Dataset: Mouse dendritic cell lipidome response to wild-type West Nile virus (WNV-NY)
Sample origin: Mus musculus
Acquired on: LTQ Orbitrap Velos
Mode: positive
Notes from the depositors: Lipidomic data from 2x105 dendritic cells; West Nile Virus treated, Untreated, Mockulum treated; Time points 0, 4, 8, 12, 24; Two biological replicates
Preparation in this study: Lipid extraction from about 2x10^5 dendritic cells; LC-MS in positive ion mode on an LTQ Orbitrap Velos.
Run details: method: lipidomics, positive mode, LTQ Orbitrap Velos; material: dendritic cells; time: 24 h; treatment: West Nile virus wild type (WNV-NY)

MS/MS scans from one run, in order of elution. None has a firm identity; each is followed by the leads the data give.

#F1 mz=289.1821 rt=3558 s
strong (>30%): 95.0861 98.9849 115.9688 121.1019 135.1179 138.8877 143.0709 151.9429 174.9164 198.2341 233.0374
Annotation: Best ion formula, uncertain: C18H25O3+.

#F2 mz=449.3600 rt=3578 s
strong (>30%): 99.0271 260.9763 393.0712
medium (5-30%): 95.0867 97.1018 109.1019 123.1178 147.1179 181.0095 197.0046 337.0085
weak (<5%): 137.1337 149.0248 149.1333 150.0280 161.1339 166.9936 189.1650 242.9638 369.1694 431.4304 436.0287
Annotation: Fragments with one fitting formula: 147.1179 C11H15+, 123.1178 C9H15+, 109.1019 C8H13+, 97.1018 C7H13+, 95.0867 C7H11+. No formula scored well. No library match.

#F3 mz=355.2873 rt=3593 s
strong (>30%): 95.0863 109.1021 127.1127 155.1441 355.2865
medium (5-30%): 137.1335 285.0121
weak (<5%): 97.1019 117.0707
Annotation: Best ion formula, uncertain: C21H39O4+.
Peaks: 95.0863 = C7H11+ | 109.1021 = C8H13+ | 127.1127 = C8H15O+ | 137.1335 = C10H17+ | 155.1441 = C10H19O+ | 355.2865 = C21H39O4+ precursor

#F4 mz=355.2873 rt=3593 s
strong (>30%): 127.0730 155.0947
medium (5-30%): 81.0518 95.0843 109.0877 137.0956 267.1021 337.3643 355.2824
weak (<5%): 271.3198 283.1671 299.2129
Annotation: Composition C21H39O4+; not identified further. This scan alone may not settle the call. Some main peaks are unassigned, so the spectrum may be mixed.

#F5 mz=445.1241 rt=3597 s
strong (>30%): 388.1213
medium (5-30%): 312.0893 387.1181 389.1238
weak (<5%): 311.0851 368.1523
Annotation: Likely metal adduct ion. Confidence 0.52.

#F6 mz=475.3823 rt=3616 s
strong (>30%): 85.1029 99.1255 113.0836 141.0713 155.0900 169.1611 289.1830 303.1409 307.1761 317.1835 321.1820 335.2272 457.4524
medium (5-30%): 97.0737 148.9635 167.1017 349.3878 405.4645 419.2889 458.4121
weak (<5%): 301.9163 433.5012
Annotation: Best ion formula, uncertain: C30H51O4+. Some main peaks are unassigned, so the spectrum may be mixed.

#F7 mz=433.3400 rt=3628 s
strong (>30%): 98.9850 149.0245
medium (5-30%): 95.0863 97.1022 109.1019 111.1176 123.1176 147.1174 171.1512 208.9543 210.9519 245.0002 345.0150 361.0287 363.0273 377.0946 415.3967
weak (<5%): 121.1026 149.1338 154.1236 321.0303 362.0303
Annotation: Fragments with one fitting formula: 171.1512 C9H19N2O+, 123.1176 C9H15+, 111.1176 C8H15+, 109.1019 C8H13+, 97.1022 C7H13+, 95.0863 C7H11+. No formula scored well. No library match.

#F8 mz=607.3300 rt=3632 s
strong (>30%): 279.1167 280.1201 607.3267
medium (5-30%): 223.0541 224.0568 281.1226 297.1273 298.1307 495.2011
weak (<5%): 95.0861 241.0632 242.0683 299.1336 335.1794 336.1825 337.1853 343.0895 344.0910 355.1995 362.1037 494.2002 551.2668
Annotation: Losses from the precursor: C4H8 to 551.2668. Fragments with one fitting formula: 95.0861 C7H11+. No formula scored well. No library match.

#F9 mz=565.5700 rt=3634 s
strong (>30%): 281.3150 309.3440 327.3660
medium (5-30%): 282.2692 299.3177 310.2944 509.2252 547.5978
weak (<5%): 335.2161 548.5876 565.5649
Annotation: Composition C36H73N2O2+; not identified further. This scan alone may not settle the call. Some main peaks are unassigned, so the spectrum may be mixed.

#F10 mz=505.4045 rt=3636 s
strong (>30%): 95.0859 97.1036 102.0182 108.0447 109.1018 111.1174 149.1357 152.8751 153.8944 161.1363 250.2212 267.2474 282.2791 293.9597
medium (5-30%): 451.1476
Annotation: Best ion formula, uncertain: C30H53N2O4+. This scan alone may not settle the call.

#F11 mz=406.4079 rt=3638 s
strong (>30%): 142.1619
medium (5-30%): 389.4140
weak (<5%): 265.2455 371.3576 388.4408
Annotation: Best ion formula, uncertain: C27H52NO+. Some main peaks are unassigned, so the spectrum may be mixed.

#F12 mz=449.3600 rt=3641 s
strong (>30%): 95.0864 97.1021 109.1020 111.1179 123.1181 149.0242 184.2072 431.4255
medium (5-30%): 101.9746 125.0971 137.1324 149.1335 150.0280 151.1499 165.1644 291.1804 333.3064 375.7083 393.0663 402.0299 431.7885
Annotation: Fragments with one fitting formula: 151.1499 C11H19+, 149.1335 C11H17+, 125.0971 C8H13O+, 123.1181 C9H15+, 111.1179 C8H15+, 109.1020 C8H13+, 97.1021 C7H13+, 95.0864 C7H11+. No formula scored well. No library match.

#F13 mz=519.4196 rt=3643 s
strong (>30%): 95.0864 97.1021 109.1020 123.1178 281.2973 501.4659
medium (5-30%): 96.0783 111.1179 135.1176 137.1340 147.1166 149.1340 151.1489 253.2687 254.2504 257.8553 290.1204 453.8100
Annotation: Fragments with one fitting formula: 151.1489 C11H19+, 149.1340 C11H17+, 137.1340 C10H17+, 135.1176 C10H15+, 123.1178 C9H15+, 111.1179 C8H15+, 109.1020 C8H13+, 97.1021 C7H13+, 95.0864 C7H11+. No formula scored well. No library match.

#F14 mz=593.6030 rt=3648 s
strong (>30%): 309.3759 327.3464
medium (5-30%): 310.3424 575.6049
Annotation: Composition C38H77N2O2+; not identified further. This scan alone may not settle the call. Some main peaks are unassigned, so the spectrum may be mixed.

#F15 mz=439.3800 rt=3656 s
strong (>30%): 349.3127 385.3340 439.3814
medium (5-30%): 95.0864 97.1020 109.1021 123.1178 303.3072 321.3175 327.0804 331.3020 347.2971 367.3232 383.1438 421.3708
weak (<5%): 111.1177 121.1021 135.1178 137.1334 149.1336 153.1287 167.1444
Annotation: Fragments with one fitting formula: 135.1178 C10H15+, 123.1178 C9H15+, 109.1021 C8H13+, 97.1020 C7H13+, 95.0864 C7H11+. No formula scored well. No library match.
